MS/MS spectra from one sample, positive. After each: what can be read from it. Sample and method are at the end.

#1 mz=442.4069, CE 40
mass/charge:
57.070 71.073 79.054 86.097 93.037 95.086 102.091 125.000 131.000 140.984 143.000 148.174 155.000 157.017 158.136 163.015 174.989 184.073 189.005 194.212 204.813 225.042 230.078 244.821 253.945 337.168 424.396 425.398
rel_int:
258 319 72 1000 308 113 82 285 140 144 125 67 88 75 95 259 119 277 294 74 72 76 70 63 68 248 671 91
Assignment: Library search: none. Tentative formulas, best first: C27H56NOS+ (44% of fragment height). Neutral losses: H2O to 424.396. RT = 925 s

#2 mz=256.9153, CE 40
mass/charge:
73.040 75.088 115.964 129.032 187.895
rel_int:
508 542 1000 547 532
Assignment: Likely inorganic or metal-containing ion. A better scan would help confirm this. Estimated probability 0.78. RT = 928 s

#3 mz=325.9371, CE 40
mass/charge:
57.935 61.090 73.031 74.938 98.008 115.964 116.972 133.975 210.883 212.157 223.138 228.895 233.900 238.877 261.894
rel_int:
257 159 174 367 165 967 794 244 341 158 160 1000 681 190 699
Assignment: Likely inorganic or metal-containing ion. Estimated probability 0.80. RT = 929 s

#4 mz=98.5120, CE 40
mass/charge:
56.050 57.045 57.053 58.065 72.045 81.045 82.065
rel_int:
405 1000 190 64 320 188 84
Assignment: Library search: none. No formula scored well. The spectrum may be mixed. RT = 931 s

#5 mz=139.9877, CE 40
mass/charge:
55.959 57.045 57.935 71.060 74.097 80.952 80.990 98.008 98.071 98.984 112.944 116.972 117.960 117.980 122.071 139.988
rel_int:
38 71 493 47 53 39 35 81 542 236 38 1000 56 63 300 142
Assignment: Likely inorganic or metal-containing ion. A better scan would help confirm this. Estimated probability 0.78. RT = 932 s

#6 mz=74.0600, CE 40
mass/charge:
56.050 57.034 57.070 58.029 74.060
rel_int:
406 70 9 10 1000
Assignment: [M+H]+ of C3H7NO; best candidate, uncertain: Aminoacetone, CC(=O)CN. Estimated probability 0.52. RT = 933 s.
Annotated peaks: 56.050 = C3H6N+ loss of H2O | 57.034 = C3H5O+ loss of NH3 | 74.060 = precursor
Possible structures for C3H7NO [M+H]+ (probability): Aminoacetone, CC(=O)CN (52%) | none of these (48%)

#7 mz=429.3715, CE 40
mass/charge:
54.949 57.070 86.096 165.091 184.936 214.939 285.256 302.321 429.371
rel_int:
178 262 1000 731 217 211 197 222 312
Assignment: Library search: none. No formula scored well. RT = 933 s

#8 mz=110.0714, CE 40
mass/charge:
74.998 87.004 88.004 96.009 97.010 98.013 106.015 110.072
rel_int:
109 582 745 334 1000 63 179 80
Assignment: Ion C5H8N3+, likely [M+H]+ of C5H7N3; structure open. Some main peaks are unassigned, so the spectrum may be mixed. The spectrum may be mixed. RT = 933 s

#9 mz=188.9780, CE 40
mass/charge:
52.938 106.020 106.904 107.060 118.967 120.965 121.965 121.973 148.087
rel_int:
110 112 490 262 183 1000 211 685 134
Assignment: Likely inorganic or metal-containing ion. Estimated probability 0.80. RT = 933 s

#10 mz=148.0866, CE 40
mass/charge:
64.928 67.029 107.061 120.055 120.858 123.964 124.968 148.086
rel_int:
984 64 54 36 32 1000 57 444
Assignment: Ion formula probably C8H10N3+. Some main peaks are unassigned, so the spectrum may be mixed. RT = 934 s

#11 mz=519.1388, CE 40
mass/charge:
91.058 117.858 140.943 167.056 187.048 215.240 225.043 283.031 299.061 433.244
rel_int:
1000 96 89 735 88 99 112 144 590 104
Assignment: Likely siloxane background ion. Estimated probability 0.95. RT = 937 s

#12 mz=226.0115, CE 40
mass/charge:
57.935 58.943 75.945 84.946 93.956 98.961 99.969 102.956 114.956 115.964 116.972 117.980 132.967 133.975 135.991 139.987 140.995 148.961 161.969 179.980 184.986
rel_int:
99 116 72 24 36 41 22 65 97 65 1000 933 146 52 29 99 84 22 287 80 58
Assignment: Likely inorganic or metal-containing ion. Estimated probability 0.80. RT = 937 s

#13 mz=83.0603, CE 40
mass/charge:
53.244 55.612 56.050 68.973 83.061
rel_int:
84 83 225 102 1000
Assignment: Ion C4H7N2+, likely [M+H]+ of C4H6N2; structure open. RT = 940 s

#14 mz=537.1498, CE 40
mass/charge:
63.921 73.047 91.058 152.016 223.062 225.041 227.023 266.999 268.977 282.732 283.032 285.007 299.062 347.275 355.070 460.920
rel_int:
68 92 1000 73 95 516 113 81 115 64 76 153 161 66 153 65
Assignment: Likely siloxane background ion. Estimated probability 0.95. RT = 941 s

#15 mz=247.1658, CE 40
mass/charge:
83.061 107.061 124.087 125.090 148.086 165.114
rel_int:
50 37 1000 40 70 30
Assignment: Ion formula probably C12H19N6+. Estimated probability 0.74. RT = 941 s.
Annotated peaks: 83.061 = C4H7N2+ | 124.087 = C6H10N3+ | 148.086 = C8H10N3+ loss of C4H9N3

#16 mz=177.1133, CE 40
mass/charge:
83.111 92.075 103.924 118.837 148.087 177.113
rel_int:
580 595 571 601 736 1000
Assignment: Ion formula probably C9H13N4+. This ion alone may not settle the call. Some main peaks are unassigned, so the spectrum may be mixed. RT = 941 s

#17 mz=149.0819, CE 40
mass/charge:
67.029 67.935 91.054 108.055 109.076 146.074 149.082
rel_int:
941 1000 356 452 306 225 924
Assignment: The ion is C7H9N4+. Estimated probability 1.00. RT = 945 s.
Annotated peaks: 67.029 = C3H3N2+ loss of C4H6N2 | 108.055 = C5H6N3+ loss of C2H3N | 109.076 = C6H9N2+ loss of CN2 | 149.082 = precursor

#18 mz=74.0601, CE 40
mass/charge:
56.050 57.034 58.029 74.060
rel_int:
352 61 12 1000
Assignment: Ion C3H8NO+, likely [M+H]+ of C3H7NO; structure open. Estimated probability 0.95. RT = 946 s.
Annotated peaks: 56.050 = C3H6N+ loss of H2O | 57.034 = C3H5O+ loss of NH3 | 74.060 = precursor
Possible structures for C3H7NO [M+H]+ (probability): Aminoacetone, CC(=O)CN (27%) | Acetone oxime, CC(C)=NO (6%) | N-Methylacetamide, CNC(C)=O (3%) | 3-Aminopropanal, NCCC=O (3%) | none of these (61%)

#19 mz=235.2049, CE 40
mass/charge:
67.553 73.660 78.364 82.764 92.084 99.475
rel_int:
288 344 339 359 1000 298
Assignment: Ion formula probably C16H27O+. A better scan would help confirm this. Some main peaks are unassigned, so the spectrum may be mixed. RT = 946 s

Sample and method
Sample origin: Canis lupus familiaris
MS platform: Thermo Q Exactive Orbitrap
This injection: material: serum; chromatography: Reversed phase; ACE Excel 2 C18-PFP (100 x 2.1mm, 2um)
Dataset: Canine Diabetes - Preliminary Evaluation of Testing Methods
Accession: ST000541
